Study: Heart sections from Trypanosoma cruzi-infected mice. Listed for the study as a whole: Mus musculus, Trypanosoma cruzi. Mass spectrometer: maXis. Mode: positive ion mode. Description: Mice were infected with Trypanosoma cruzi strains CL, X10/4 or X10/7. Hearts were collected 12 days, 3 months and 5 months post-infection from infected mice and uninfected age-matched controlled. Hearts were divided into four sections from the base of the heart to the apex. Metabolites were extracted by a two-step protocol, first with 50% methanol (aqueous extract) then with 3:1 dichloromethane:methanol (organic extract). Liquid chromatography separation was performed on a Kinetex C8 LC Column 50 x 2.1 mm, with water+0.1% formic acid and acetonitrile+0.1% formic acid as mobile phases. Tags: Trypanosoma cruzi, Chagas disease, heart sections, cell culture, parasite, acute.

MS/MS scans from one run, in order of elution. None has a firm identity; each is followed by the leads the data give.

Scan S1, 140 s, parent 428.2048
{81.0697, 0.077} <C6H9+>
{86.0958, 0.703} <C5H12N+>
{89.0575, 0.055} <C4H9O2+>
{98.9838, 0.117} <H4O4P+>
{104.1059, 0.356} <C5H14NO+>
{124.9987, 0.529}
{184.0730, 1.000}
{185.0754, 0.053}
{285.1686, 0.054} <C15H25O5+ (C2H10NO4P lost)>
{426.2254, 0.117}
{428.2061, 0.154} <precursor>
Assignment: Likely the lipid LPC 9:1;O2 (C17H34NO9P, [M+H]+).

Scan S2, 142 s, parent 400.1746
{79.0534, 0.330} <C6H7+>
{83.0479, 0.252} <C5H7O+>
{83.0844, 0.230} <C6H11+>
{86.0960, 0.891} <C5H12N+>
{97.1023, 0.283}
{98.9840, 0.745} <H4O4P+>
{104.1078, 0.570} <C5H14NO+>
{119.0840, 0.302} <C9H11+>
{123.0796, 0.427} <C8H11O+>
{125.0005, 0.686}
{125.0938, 0.349} <C8H13O+>
{153.0915, 0.321}
{184.0733, 1.000}
{203.1261, 0.271} <C10H19O4+ (C5H12NO5P lost)>
{226.1834, 0.218}
{257.1726, 0.315} <C14H25O4+ (CH6NO5P lost)>
{259.1575, 0.234}
{400.1703, 0.271} <precursor>
Assignment: Ion formula probably C15H31NO9P+. A better scan would help confirm this.

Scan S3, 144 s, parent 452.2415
{79.0540, 0.057} <C6H7+>
{81.0701, 0.099} <C6H9+>
{86.0960, 0.647} <C5H12N+>
{87.0983, 0.050}
{98.9828, 0.077} <H4O4P+>
{104.1062, 0.277} <C5H14NO+>
{124.9986, 0.480}
{143.0119, 0.045}
{156.0767, 0.047} <C4H15NO3P+>
{184.0736, 1.000}
{185.0769, 0.046}
{449.2799, 0.053}
{452.2420, 0.191} <precursor>
Assignment: Likely formula C20H38NO8P ([M+H]+, ion C20H39NO8P+). Likely class: Glycerophospholipids.

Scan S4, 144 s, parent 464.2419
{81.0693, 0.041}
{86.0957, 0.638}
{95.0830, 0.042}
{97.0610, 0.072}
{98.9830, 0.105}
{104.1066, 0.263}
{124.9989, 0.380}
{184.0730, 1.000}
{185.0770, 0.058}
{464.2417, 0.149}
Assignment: Fragments with one fitting formula: 104.1066 C5H14NO+, 86.0957 C5H12N+. No confident formula. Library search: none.

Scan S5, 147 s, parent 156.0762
{80.0484, 0.066} <C5H6N+ (CH4N2O2 lost)>
{81.0457, 0.128} <C4H5N2+ (C2H5NO2 lost)>
{82.0278, 0.281} <C4H4NO+ (C2H6N2O lost)>
{83.0245, 0.051} <C3H3N2O+ (C3H7NO lost)>
{92.0495, 0.127}
{99.0536, 0.099} <C4H7N2O+ (C2H3NO lost)>
{108.0436, 0.062}
{111.0187, 0.163} <C4H3N2O2+ (C2H7N lost)>
{113.0568, 0.108}
{113.0710, 0.093} <C5H9N2O+ (HNCO lost)>
{114.0396, 0.048}
{124.0518, 0.125}
{126.0674, 0.072}
{130.0523, 0.046}
{140.0424, 0.065}
{141.0534, 0.559}
{142.0586, 0.051}
{156.0758, 1.000} <precursor>
Assignment: [M+H]+ of C6H9N3O2; best candidate, uncertain: 4-Amino-2,6-dimethoxypyrimidine, COc1cc(N)nc(OC)n1.
Chance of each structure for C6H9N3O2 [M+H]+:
- 4-Amino-2,6-dimethoxypyrimidine, COc1cc(N)nc(OC)n1, p=52%
- 4-amino-6-methoxy-1-methylpyrimidin-2-one, COc1cc(N)nc(=O)n1C, p=6%
- not listed, p=42%

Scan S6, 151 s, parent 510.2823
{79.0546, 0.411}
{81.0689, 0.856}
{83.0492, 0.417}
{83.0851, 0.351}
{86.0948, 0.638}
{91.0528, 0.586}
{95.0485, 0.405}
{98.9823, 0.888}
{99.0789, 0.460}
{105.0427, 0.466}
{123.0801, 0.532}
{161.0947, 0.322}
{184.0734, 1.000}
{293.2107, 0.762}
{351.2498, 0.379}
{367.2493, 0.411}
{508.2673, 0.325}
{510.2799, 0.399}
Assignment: Ranked ion formulas (unconfirmed): C23H45NO9P+ (score 0.78, explains 95%); C28H41NNaO6+ (score 0.11, explains 100%). The first would be C23H44NO9P as [M+H]+. Under C23H45NO9P+: fragments: 351.2498 C21H35O4+, 293.2107 C18H29O3+, 161.0947 C11H13O+, 123.0801 C8H11O+, 99.0789 C6H11O+, 98.9823 H4O4P+, 95.0485 C6H7O+, 91.0528 C7H7+, 86.0948 C5H12N+, 83.0851 C6H11+, 83.0492 C5H7O+, 81.0689 C6H9+, 79.0546 C6H7+. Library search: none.

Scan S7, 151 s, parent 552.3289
{84.0789, 0.048} <C5H10N+>
{86.0959, 0.529} <C5H12N+>
{97.0639, 0.042} <C6H9O+>
{98.9835, 0.077} <H4O4P+>
{104.1063, 0.383} <C5H14NO+>
{110.0685, 0.047}
{123.0791, 0.049} <C8H11O+>
{124.9991, 0.445}
{184.0722, 1.000}
{185.0761, 0.074}
{550.3159, 0.085}
{552.3318, 0.085} <precursor>
Assignment: Tentatively the lipid PC 18:1;O (C26H50NO9P, [M+H]+).

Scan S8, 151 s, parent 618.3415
{86.0951, 0.405} <C5H12N+>
{104.1062, 0.276} <C5H14NO+>
{124.9992, 0.230}
{184.0725, 1.000}
{185.0747, 0.072}
{618.3422, 0.079} <precursor>
Assignment: Likely formula C30H52NO10P ([M+H]+, ion C30H53NO10P+). Likely class: Glycerophospholipids.

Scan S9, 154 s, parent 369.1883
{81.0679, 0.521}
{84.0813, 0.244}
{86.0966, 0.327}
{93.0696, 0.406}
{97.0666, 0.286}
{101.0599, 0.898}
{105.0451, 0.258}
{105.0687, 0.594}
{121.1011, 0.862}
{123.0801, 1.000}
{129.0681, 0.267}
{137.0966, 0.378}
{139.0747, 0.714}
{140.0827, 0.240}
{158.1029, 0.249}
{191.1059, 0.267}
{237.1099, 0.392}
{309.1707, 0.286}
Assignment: Fragments with one fitting formula: 137.0966 C9H13O+, 121.1011 C9H13+, 93.0696 C7H9+, 86.0966 C5H12N+, 84.0813 C5H10N+. No confident formula. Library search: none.

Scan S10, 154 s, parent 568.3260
{79.0546, 0.096} <C6H7+>
{84.0796, 0.208} <C5H10N+>
{86.0969, 0.787} <C5H12N+>
{91.0536, 0.123} <C7H7+>
{95.0822, 0.158}
{97.0630, 0.173} <C6H9O+>
{104.1047, 0.344} <C5H14NO+>
{105.0691, 0.154} <C8H9+>
{106.0664, 0.100}
{111.0424, 0.119} <C6H7O2+>
{115.0731, 0.097} <C6H11O2+>
{119.0762, 0.137}
{120.0801, 0.115} <C8H10N+>
{124.9984, 0.491}
{172.1086, 0.099}
{179.1062, 0.130} <C11H15O2+>
{184.0732, 1.000}
{267.1240, 0.105}
Assignment: Ion formula probably C26H51NO10P+. This ion alone may not settle the call.

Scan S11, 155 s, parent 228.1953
{79.0549, 0.243} <C6H7+ (C7H19NO2 lost)>
{81.0680, 0.666} <C6H9+ (C7H17NO2 lost)>
{82.0739, 0.120}
{83.0845, 0.205} <C6H11+ (C7H15NO2 lost)>
{93.0703, 0.104} <C7H9+ (C6H17NO2 lost)>
{94.0441, 0.136}
{95.0850, 1.000} <C7H11+ (C6H15NO2 lost)>
{106.0753, 0.132}
{109.1009, 0.158} <C8H13+ (C5H13NO2 lost)>
{113.0441, 0.126}
{117.0678, 0.114} <C9H9+ (C4H17NO2 lost)>
{123.0783, 0.117} <C8H11O+ (C5H15NO lost)>
{123.1120, 0.104}
{140.1414, 0.114} <C9H18N+ (C4H8O2 lost)>
{143.0793, 0.139}
{175.1471, 0.268} <C13H19+ (2 H2O + NH3 lost)>
{203.1444, 0.136}
{211.1709, 0.155}
Assignment: Likely formula C13H25NO2 ([M+H]+, ion C13H26NO2+).

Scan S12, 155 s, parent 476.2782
{79.0538, 0.527} <C6H7+>
{81.0685, 0.637} <C6H9+>
{83.0474, 0.396} <C5H7O+>
{91.0545, 0.327} <C7H7+>
{93.0694, 0.983} <C7H9+>
{95.0482, 0.382} <C6H7O+>
{95.0824, 0.714}
{97.0650, 0.404} <C6H9O+>
{98.9847, 0.294} <H4O4P+>
{105.0431, 0.286}
{105.0648, 0.286}
{119.0831, 0.602} <C9H11+>
{121.1023, 0.533}
{123.0793, 1.000} <C8H11O+>
{137.0955, 0.352} <C9H13O+>
{184.0708, 0.530}
{335.2583, 0.637} <C21H35O3+ (C2H8NO4P lost)>
{476.2736, 0.330} <precursor>
Assignment: Ion formula probably C23H43NO7P+. A better scan would help confirm this.

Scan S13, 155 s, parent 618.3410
{79.0533, 0.051} <C6H7+>
{86.0960, 0.397} <C5H12N+>
{87.0988, 0.051}
{95.0471, 0.045} <C6H7O+>
{104.1057, 0.298} <C5H14NO+>
{107.0864, 0.043}
{123.0805, 0.072} <C8H11O+>
{124.9995, 0.389}
{151.0737, 0.050} <C9H11O2+>
{184.0727, 1.000}
{185.0757, 0.050}
{616.3274, 0.045}
{618.3375, 0.101} <precursor>
Assignment: Likely formula C30H52NO10P ([M+H]+, ion C30H53NO10P+). Likely class: Glycerophospholipids.

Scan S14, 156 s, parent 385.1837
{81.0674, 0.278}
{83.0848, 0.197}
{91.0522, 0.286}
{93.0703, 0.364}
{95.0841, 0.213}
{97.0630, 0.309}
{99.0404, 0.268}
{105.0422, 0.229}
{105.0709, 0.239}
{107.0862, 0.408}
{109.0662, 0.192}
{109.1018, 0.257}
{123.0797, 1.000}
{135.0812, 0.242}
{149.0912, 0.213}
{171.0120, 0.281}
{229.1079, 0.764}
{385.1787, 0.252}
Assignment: Fragments with one fitting formula: 109.1018 C8H13+, 107.0862 C8H11+, 93.0703 C7H9+, 83.0848 C6H11+. No confident formula. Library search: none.

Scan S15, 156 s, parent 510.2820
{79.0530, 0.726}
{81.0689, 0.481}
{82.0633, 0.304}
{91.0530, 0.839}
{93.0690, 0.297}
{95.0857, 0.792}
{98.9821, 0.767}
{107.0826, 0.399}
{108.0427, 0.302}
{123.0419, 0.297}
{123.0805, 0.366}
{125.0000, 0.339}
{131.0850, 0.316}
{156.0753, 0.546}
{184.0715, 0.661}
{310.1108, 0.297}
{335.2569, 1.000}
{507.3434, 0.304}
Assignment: Fragments with one fitting formula: 131.0850 C10H11+, 95.0857 C7H11+. Ranked ion formulas (unconfirmed): C23H45NO9P+ (score 0.30, explains 91%); C28H41NNaO6+ (score 0.09, explains 92%). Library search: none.

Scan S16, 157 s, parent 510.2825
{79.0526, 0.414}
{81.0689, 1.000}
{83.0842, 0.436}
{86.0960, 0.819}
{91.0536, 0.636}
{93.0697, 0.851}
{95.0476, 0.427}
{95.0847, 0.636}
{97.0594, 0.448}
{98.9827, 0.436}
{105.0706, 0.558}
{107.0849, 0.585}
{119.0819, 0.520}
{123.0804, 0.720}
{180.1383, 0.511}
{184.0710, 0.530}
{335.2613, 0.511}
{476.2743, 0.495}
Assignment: Fragments with one fitting formula: 107.0849 C8H11+, 93.0697 C7H9+, 91.0536 C7H7+, 86.0960 C5H12N+, 83.0842 C6H11+. No confident formula. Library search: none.

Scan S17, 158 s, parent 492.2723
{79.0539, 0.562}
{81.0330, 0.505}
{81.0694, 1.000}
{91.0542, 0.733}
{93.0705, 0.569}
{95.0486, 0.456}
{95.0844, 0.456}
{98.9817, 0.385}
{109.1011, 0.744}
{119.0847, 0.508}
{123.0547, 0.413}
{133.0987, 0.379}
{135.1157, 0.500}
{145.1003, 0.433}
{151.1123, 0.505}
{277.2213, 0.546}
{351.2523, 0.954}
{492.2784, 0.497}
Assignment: Precursor loses C2H8NO4P to 351.2523. Fragments with one fitting formula: 145.1003 C11H13+, 109.1011 C8H13+, 93.0705 C7H9+, 91.0542 C7H7+, 81.0694 C6H9+, 79.0539 C6H7+. Ranked ion formulas (unconfirmed): C23H43NO8P+ (score 0.27, explains 96%). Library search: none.

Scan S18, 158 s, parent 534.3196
{79.0538, 0.046} <C6H7+>
{81.0694, 0.065} <C6H9+>
{86.0956, 0.400} <C5H12N+>
{93.0687, 0.060} <C7H9+>
{104.1063, 0.282} <C5H14NO+>
{124.9987, 0.459}
{137.0957, 0.045} <C9H13O+>
{184.0721, 1.000}
{185.0761, 0.049}
{518.3226, 0.050}
{534.3182, 0.168} <precursor>
Assignment: Tentatively the lipid PC 18:2 (C26H48NO8P, [M+H]+).

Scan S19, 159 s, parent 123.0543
{79.0518, 0.090}
{80.0488, 1.000} <C5H6N+ (HNCO lost)>
{95.0855, 0.080}
{96.0420, 0.161}
{105.0687, 0.076}
{108.0541, 0.051}
{123.0545, 0.897} <precursor>
Assignment: Likely formula C6H6N2O ([M+H]+, ion C6H7N2O+). Likely class: Pyridines and derivatives. A better scan would help confirm this.
Chance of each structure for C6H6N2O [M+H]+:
- Nicotinamide, NC(=O)c1cccnc1, p=31%
- 4H-pyrrolo[1,2-e][1,2,5]oxadiazine, C1=NOc2cccn2C1, p=3%
- Isonicotinamide, NC(=O)c1ccncc1, p=3%
- not listed, p=63%

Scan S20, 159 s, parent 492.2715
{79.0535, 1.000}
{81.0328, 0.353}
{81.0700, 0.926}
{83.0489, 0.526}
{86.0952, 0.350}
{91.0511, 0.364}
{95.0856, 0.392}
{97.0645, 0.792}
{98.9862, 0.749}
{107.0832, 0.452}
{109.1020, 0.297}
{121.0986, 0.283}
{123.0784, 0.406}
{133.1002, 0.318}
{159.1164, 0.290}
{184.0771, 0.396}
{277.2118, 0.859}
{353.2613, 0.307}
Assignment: Fragments with one fitting formula: 159.1164 C12H15+, 95.0856 C7H11+, 86.0952 C5H12N+, 81.0700 C6H9+. No confident formula. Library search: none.

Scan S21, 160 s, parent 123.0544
{78.0321, 0.210} <C5H4N+ (CH3NO lost)>
{80.0480, 0.794} <C5H6N+ (HNCO lost)>
{93.0690, 0.052}
{95.0832, 0.041}
{96.0439, 0.191} <C5H6NO+ (HCN lost)>
{105.0431, 0.054} <C6H5N2+ (H2O lost)>
{123.0536, 1.000} <precursor>
Assignment: [M+H]+ of C6H6N2O; best candidate, uncertain: Nicotinamide, NC(=O)c1cccnc1. Likely class: Pyridines and derivatives.
Chance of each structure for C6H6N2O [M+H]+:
- Nicotinamide, NC(=O)c1cccnc1, p=64%
- not listed, p=36%

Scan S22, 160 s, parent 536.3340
{79.0531, 0.110} <C6H7+>
{81.0688, 0.219} <C6H9+>
{86.0955, 0.569} <C5H12N+>
{93.0686, 0.091} <C7H9+>
{95.0845, 0.158} <C7H11+>
{98.9830, 0.070} <H4O4P+>
{104.1056, 0.351} <C5H14NO+>
{107.0846, 0.080} <C8H11+>
{121.1014, 0.153} <C9H13+>
{123.0564, 0.062}
{124.9985, 0.443}
{133.1003, 0.074} <C10H13+>
{135.1145, 0.075} <C10H15+>
{156.0730, 0.108}
{184.0733, 1.000}
{185.0759, 0.082}
{534.3207, 0.074}
{536.3325, 0.170} <precursor>
Assignment: Likely formula C26H50NO8P ([M+H]+, ion C26H51NO8P+).

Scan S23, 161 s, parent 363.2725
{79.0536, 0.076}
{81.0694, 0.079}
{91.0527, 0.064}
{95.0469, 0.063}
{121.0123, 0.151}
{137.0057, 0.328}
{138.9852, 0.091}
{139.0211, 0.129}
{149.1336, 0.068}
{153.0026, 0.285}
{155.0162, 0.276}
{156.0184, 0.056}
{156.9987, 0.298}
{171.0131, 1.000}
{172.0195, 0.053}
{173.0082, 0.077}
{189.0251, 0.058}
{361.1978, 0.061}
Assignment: Fragments with one fitting formula: 81.0694 C6H9+. No confident formula. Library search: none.

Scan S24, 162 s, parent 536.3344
{79.0531, 0.159} <C6H7+>
{81.0690, 0.202} <C6H9+>
{86.0955, 0.495} <C5H12N+>
{95.0845, 0.152} <C7H11+>
{101.0587, 0.062} <C5H9O2+>
{104.1067, 0.279} <C5H14NO+>
{105.0674, 0.070}
{109.1000, 0.087} <C8H13+>
{121.1010, 0.099} <C9H13+>
{123.0774, 0.077}
{124.9975, 0.367}
{133.1008, 0.087} <C10H13+>
{135.1165, 0.078} <C10H15+>
{159.1176, 0.066}
{184.0727, 1.000}
{224.0352, 0.083}
{533.3292, 0.143}
{536.3301, 0.140} <precursor>
Assignment: Likely formula C26H50NO8P ([M+H]+, ion C26H51NO8P+). Likely class: Glycerophospholipids.

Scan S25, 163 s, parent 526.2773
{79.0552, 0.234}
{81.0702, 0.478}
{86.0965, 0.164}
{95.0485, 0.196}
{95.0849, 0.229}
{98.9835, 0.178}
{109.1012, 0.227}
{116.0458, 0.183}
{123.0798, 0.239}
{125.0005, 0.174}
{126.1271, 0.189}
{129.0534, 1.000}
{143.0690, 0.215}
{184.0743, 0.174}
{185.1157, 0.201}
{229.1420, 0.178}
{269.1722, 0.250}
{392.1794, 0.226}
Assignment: Fragments with one fitting formula: 126.1271 C8H16N+, 109.1012 C8H13+, 95.0849 C7H11+, 86.0965 C5H12N+, 81.0702 C6H9+, 79.0552 C6H7+. Ranked ion formulas (unconfirmed): C23H45NO10P+ (score 0.17, explains 100%). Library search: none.
